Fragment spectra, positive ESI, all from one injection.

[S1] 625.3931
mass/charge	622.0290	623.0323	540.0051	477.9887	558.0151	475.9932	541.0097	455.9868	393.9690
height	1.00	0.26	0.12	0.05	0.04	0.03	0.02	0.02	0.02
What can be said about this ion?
Tentative composition C32H58NaO10+. Another ion of the same compound would help confirm this. Some main peaks are unassigned, so the spectrum may be mixed. Elutes at 442 s.

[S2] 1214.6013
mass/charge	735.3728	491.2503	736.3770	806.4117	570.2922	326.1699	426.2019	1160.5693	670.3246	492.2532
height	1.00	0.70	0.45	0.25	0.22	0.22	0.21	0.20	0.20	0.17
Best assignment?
Mass differences fit 3 H2O to 1160.5693. Elutes at 302 s.

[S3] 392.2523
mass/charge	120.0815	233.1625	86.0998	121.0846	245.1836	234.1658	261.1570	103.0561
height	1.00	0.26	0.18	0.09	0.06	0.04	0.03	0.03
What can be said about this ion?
[M+H]+ of C21H33N3O4; a weak lead is Phe-Leu-Ile, CCC(C)C(NC(=O)C(CC(C)C)NC(=O)C(N)Cc1ccccc1)C(=O)O or something close to it. Likely class: Polypeptides. (p = 0.53). Elutes at 268 s.
Annotated peaks: m/z 120.0815 C8H10N+

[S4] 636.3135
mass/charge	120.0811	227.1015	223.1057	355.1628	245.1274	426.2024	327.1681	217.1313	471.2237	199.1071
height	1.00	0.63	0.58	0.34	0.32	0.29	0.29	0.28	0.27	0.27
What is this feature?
By mass alone: 120.0811 C8H10N+. Elutes at 297 s.

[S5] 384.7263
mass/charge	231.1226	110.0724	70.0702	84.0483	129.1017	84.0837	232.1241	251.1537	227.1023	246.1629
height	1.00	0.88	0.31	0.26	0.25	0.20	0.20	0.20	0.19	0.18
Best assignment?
Unknown. Elutes at 271 s.

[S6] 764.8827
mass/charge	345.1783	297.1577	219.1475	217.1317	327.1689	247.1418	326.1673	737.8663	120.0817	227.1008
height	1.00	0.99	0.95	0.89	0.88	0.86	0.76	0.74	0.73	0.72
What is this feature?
By mass alone: 120.0817 C8H10N+. Elutes at 277 s.

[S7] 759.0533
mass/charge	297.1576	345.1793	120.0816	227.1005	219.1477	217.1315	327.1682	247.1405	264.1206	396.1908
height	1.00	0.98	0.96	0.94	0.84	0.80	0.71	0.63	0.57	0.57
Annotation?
By mass alone: 120.0816 C8H10N+. Elutes at 276 s.

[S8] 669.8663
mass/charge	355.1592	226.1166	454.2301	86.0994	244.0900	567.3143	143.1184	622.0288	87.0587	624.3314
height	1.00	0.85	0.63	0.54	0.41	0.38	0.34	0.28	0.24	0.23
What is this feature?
By mass alone: 143.1184 C7H15N2O+. Elutes at 280 s.

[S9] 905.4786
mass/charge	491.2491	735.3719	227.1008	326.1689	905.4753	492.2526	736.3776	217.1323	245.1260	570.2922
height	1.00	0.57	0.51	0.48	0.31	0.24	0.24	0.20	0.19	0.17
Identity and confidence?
Likely CC(NC(=O)C(N)C(C)C)C(=O)N1CCCC1C(=O)NC(Cc1ccccc1)C(=O)N1CCCC1C(=O)NC(CCC(=O)O)C(=O)NC(C(=O)NC(Cc1ccccc1)C(=O)O)C(C)C or a close isomer (C46H64N8O11, [M+H]+). Likely class: Carboxylic acids and derivatives. (p = 0.78). Elutes at 288 s.
Chance of each structure for C46H64N8O11 [M+H]+: CC(NC(=O)C(N)C(C)C)C(=O)N1CCCC1C(=O)NC(Cc1ccccc1)C(=O)N1CCCC1C(=O)NC(CCC(=O)O)C(=O)NC(C(=O)NC(Cc1ccccc1)C(=O)O)C(C)C (0.78) | other (0.22)
Annotated peaks: m/z 245.1260 C10H13N8+ | m/z 905.4753 precursor

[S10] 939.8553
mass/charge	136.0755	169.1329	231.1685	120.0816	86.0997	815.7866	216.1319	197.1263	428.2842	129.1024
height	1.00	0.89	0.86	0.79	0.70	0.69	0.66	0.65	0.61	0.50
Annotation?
By mass alone: 129.1024 C6H13N2O+, 120.0816 C8H10N+. Elutes at 337 s.

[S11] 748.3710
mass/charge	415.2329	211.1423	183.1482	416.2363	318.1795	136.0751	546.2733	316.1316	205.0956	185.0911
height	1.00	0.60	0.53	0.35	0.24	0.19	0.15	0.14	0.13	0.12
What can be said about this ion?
[M+H]+ of C35H53N7O9S; a weak lead is CSCCC(NC(=O)C(NC(=O)C(N)C(C)O)C(C)O)C(=O)N1CCCC1C(=O)NC(CC(C)C)C(=O)NC(Cc1c[nH]c2ccccc12)C(=O)O or something close to it. Likely class: Carboxylic acids and derivatives. (p = 0.55). Elutes at 274 s.
Chance of each structure for C35H53N7O9S [M+H]+: CSCCC(NC(=O)C(NC(=O)C(N)C(C)O)C(C)O)C(=O)N1CCCC1C(=O)NC(CC(C)C)C(=O)NC(Cc1c[nH]c2ccccc12)C(=O)O (0.55) | CCC(C)C(NC(=O)C1CCCN1C(=O)C(CCSC)NC(=O)C(NC(=O)C(N)C(C)O)C(C)O)C(=O)NC(Cc1c[nH]c2ccccc12)C(=O)O (in silico) (0.05) | other (0.40)
Annotated peaks: m/z 136.0751 C8H10NO+ | m/z 183.1482 C10H19N2O+ | m/z 185.0911 C8H13N2O3+ | m/z 211.1423 C9H17N5O+•

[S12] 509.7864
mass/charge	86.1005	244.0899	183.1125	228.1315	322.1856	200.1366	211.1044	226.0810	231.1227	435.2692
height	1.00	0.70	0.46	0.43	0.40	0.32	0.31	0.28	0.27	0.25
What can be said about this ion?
Not annotated. Elutes at 263 s.

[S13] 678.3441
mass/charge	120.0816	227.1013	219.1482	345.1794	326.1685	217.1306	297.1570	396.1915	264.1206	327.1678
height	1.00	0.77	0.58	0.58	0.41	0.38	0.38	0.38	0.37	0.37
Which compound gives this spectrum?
By mass alone: 120.0816 C8H10N+. Elutes at 265 s.

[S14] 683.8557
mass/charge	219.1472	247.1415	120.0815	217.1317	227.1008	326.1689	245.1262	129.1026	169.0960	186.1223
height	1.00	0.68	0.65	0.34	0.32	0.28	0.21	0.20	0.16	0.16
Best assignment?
By mass alone: 129.1026 C6H13N2O+, 120.0815 C8H10N+. Elutes at 279 s.

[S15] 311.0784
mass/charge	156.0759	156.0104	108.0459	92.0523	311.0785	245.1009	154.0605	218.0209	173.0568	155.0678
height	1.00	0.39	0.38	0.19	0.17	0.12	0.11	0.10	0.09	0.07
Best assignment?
[M+H]+ of C12H14N4O4S, probably Sulfadimethoxine, COc1cc(NS(=O)(=O)c2ccc(N)cc2)nc(OC)n1. Likely class: Benzene and substituted derivatives. (p = 0.79). Elutes at 276 s.
Chance of each structure for C12H14N4O4S [M+H]+: Sulfadimethoxine, COc1cc(NS(=O)(=O)c2ccc(N)cc2)nc(OC)n1 (0.79) | sulphamoprine, COc1cc(OC)nc(NS(=O)(=O)c2ccc(N)cc2)n1 (0.09) | Sulfadoxine, COc1ncnc(NS(=O)(=O)c2ccc(N)cc2)c1OC (0.05) | other (0.07)
Annotated peaks: m/z 92.0523 C3H10NS+ | m/z 154.0605 C6H8N3O2+ | m/z 156.0104 C6H6NO2S+ | m/z 156.0759 C6H10N3O2+ | m/z 311.0785 precursor

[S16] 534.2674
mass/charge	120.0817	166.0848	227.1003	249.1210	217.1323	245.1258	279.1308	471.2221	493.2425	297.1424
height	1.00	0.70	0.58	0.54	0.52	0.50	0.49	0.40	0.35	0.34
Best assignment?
By mass alone: 120.0817 C8H10N+. Elutes at 284 s.

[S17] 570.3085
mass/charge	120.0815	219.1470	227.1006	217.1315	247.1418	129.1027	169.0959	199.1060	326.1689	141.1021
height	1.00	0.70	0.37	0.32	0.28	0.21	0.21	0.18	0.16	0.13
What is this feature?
By mass alone: 129.1027 C6H13N2O+, 120.0815 C8H10N+. Elutes at 266 s.

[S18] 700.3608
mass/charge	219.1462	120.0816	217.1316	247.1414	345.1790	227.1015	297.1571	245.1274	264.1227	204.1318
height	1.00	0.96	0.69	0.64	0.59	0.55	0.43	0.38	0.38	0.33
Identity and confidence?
By mass alone: 120.0816 C8H10N+. Elutes at 279 s.

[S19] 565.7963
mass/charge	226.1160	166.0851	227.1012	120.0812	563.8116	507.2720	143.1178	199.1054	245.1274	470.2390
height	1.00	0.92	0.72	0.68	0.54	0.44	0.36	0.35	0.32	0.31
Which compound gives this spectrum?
By mass alone: 120.0812 C8H10N+. Elutes at 294 s.

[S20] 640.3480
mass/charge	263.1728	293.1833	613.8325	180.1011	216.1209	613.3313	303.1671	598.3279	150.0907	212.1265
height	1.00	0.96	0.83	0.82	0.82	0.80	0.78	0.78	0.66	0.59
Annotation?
Unassigned. Elutes at 267 s.

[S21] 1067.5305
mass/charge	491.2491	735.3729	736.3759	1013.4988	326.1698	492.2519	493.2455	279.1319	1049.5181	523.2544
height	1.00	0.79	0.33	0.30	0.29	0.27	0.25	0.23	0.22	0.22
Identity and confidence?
Mass differences fit H2O to 1049.5181, 3 H2O to 1013.4988. Elutes at 283 s.

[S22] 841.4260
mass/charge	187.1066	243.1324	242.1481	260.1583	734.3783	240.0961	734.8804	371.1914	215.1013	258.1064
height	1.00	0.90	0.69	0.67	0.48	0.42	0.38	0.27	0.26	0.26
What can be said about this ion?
No confident match or formula. Elutes at 281 s.

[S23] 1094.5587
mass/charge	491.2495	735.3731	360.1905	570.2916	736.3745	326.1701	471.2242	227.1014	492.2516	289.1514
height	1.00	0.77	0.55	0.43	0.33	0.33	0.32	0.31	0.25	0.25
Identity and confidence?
Tentative composition C55H84NO21+. A better scan would help confirm this. (p = 0.71). Elutes at 339 s.
Chance of each structure for C55H83NO21 [M+H]+: avenacin A-1, CNc1ccccc1C(=O)OC1CC2(C)C(O)CC3(C)C4(C)CCC5C(C)(CO)C(OC6OCC(OC7OC(CO)C(O)C(O)C7O)C(O)C6OC6OC(CO)C(O)C(O)C6O)CCC5(C)C4CC4OC43C2CC1(C)C=O (0.35) | CNc1ccccc1C(=O)OC1CC2(C)CCC3(C)C4(C)CCC5C(C)(CO)C(OC6OCC(OC7OC(CO)C(O)C(O)C7O)C(O)C6OC6OC(CO)C(O)C(O)C6O)CCC5(C)C4CC4OC43C2(O)CC1(C)C=O (0.07) | CNc1ccc(C(=O)OC2CC3(C)CCC4(C)C5(C)CCC6C(C)(CO)C(OC7OCC(OC8OC(CO)C(O)C(O)C8O)C(O)C7OC7OC(CO)C(O)C(O)C7O)CCC6(C)C5CC5OC54C3(O)CC2(C)C=O)cc1 (0.06) | other (0.52)
Annotated peaks: m/z 471.2242 C23H35O10+ | m/z 491.2495 C23H39O11+ | m/z 735.3731 C42H55O11+

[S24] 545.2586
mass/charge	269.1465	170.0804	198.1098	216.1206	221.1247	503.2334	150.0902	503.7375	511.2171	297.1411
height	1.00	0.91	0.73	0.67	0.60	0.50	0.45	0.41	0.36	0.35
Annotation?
No confident match or formula. Elutes at 285 s.

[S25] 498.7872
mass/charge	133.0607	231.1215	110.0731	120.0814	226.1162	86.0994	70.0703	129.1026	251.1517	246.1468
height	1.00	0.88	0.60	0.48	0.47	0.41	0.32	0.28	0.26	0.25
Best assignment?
By mass alone: 129.1026 C6H13N2O+, 120.0814 C8H10N+. Elutes at 268 s.

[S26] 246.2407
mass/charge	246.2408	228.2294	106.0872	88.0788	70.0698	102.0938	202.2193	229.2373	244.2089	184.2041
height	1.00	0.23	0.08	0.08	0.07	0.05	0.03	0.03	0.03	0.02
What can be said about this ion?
Mass differences fit H2O to 228.2294. Elutes at 313 s.

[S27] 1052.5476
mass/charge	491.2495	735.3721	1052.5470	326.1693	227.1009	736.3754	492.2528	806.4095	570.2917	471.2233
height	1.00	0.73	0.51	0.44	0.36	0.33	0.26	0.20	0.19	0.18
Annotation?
[M+H]+ of C55H73N9O12; a weak lead is CC(NC(=O)C(NC(=O)C(N)Cc1ccccc1)C(C)C)C(=O)N1CCCC1C(=O)NC(Cc1ccccc1)C(=O)N1CCCC1C(=O)NC(CCC(=O)O)C(=O)NC(C(=O)NC(Cc1ccccc1)C(=O)O)C(C)C or something close to it. Likely class: Carboxylic acids and derivatives. (p = 0.67). Elutes at 306 s.
Chance of each structure for C55H73N9O12 [M+H]+: CC(NC(=O)C(NC(=O)C(N)Cc1ccccc1)C(C)C)C(=O)N1CCCC1C(=O)NC(Cc1ccccc1)C(=O)N1CCCC1C(=O)NC(CCC(=O)O)C(=O)NC(C(=O)NC(Cc1ccccc1)C(=O)O)C(C)C (0.67) | other (0.33)

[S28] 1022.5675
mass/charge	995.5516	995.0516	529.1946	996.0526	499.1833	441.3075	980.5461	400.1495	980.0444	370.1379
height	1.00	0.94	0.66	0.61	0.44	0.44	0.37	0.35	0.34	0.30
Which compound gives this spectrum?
Mass differences fit HCN to 995.5516. Elutes at 298 s.

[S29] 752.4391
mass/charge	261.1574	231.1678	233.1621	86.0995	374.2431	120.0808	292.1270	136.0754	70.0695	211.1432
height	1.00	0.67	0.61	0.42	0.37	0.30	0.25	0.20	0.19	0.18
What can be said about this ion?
By mass alone: 120.0808 C8H10N+. Elutes at 324 s.

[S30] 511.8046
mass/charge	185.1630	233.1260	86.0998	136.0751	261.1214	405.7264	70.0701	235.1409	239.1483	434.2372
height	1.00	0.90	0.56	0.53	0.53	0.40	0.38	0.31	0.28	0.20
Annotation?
Unknown. Elutes at 267 s.

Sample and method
Source given for the study: food metagenome
Acquired on: maXis
Study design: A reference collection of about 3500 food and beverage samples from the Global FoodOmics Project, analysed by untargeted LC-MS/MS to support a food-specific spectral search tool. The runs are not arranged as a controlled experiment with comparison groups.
Material: food and beverage
Extract: ethanol
Method: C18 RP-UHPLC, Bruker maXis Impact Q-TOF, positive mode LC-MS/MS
Data set: Global Foodomics dataset 3500
